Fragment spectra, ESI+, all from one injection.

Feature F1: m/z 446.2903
56.4768 33
57.0705 109 C4H9+
58.3080 35
70.7156 37
74.0971 999 C4H12N+
96.6143 35
149.3690 35
219.8020 152
Annotation: Tentative composition C26H40NO5+. Confidence 0.51. Retention 513 s.

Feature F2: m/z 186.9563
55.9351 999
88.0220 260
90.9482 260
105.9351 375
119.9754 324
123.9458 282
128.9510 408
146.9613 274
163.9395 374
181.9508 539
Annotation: Likely inorganic or metal-containing ion. Confidence 0.80. Retention 512 s.

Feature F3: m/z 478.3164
57.0706 103 C4H9+
74.0971 999 C4H12N+
99.8955 26
207.0414 35
301.2731 31
Annotation: Tentative composition C27H44NO6+. Confidence 0.52. Retention 513 s.

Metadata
Source given for the study: environmental samples
MS platform: Q Exactive
Sample metadata: method: LC-MS/MS positive mode, Q Exactive; material: seawater dissolved organic matter (PPL extract); setting: shipboard incubation experiment
Title: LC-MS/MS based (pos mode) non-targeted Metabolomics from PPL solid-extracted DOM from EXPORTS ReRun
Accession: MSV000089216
